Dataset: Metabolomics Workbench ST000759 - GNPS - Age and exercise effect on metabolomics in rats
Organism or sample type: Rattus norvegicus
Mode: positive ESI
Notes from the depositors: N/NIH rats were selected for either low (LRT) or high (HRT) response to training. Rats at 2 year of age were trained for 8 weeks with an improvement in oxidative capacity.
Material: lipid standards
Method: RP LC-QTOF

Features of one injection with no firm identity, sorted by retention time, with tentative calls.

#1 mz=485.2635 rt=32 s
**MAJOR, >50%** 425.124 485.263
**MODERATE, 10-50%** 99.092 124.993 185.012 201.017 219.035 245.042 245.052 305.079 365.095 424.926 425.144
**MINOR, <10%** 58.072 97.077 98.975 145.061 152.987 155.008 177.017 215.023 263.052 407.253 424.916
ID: Low-mass fragments fit 99.092 C5H11N2+, 97.077 C5H9N2+. No confident formula. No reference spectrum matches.

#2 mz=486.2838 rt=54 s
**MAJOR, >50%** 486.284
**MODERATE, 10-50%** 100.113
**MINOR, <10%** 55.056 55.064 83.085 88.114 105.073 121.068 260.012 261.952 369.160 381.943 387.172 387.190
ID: Low-mass fragments fit 100.113 C6H14N+, 83.085 C6H11+. No confident formula. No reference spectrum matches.

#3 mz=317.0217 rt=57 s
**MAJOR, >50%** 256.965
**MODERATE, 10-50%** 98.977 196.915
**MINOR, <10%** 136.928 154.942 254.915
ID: Likely inorganic or metal-containing ion.

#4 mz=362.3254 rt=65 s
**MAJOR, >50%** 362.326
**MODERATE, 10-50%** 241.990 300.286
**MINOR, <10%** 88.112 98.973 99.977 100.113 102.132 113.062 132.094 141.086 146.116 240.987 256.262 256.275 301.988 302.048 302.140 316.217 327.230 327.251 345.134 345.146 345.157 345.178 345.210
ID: Low-mass fragments fit 100.113 C6H14N+, 88.112 C5H14N+. No confident formula. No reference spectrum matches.

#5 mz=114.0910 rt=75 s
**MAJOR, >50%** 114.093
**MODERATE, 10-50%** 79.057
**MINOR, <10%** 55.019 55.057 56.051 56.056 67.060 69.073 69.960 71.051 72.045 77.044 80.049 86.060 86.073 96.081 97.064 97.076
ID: Likely formula C6H11NO ([M+H]+, ion C6H12NO+).

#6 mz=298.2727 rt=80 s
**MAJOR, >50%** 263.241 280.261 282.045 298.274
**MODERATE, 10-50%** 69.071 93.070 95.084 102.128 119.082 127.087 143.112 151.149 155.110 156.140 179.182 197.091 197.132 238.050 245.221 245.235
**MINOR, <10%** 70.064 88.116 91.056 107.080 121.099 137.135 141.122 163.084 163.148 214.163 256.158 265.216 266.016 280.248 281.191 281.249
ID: The ion is C18H36NO2+.

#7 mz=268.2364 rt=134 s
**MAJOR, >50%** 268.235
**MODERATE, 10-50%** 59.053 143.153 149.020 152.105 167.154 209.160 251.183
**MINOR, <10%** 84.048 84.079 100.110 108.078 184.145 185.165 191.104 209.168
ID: Low-mass fragments fit 167.154 C10H19N2+, 143.153 C8H19N2+. No confident formula. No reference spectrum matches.

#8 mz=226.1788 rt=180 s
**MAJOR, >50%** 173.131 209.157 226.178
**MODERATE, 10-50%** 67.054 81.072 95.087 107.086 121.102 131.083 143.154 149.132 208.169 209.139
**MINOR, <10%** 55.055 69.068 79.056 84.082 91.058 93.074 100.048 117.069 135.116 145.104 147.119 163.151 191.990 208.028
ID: Best ion formula, uncertain: C13H24NO2+.

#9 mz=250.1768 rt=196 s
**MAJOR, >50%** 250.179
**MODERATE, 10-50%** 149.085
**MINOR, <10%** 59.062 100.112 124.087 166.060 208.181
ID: The ion is C13H25NNaO2+. This ion alone may not settle the call.

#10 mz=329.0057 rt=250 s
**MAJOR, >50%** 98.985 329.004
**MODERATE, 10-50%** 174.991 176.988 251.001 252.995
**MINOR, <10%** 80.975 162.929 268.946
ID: Candidate ion formulas, none certain: C9H12N2NaO6P2+ (83% of fragment height). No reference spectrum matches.

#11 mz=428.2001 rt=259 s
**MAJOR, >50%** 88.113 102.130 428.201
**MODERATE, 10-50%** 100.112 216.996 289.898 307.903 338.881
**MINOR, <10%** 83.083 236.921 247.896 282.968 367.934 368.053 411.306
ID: Low-mass fragments fit 100.112 C6H14N+, 88.113 C5H14N+. No confident formula. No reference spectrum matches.

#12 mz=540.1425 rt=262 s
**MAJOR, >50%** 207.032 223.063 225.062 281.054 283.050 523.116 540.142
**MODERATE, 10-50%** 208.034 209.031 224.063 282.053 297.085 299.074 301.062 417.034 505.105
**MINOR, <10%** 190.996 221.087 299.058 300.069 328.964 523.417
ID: Mass differences fit NH3 to 523.116, H2O + NH3 to 505.105. No confident formula. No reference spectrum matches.

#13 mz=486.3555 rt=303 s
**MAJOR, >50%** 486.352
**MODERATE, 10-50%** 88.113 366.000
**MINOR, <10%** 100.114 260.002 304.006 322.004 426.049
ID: Best ion formula, uncertain: C28H49NNaO4+. This ion alone may not settle the call.

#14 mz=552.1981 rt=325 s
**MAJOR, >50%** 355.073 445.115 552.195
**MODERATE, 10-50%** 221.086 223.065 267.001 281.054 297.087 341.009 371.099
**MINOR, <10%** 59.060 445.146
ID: Low-mass fragments fit 59.060 C2H7N2+. No confident formula. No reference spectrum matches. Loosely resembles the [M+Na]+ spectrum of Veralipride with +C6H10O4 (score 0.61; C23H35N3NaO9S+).

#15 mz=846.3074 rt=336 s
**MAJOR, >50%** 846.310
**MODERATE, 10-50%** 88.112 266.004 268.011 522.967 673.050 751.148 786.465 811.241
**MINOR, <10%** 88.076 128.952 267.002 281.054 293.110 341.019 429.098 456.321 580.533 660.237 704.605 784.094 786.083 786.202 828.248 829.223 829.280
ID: Low-mass fragments fit 88.112 C5H14N+, 88.076 C4H10NO+. No confident formula. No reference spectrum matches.

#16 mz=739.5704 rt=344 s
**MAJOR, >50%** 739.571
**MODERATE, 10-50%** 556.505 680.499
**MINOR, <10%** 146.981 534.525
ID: Likely formula C40H81N2O6P ([M+Na]+, ion C40H81N2NaO6P+). Class: Sphingolipids.
Peak assignments: 739.571 precursor; 680.499 C37H72NNaO6P+ (loss of C3H9N)
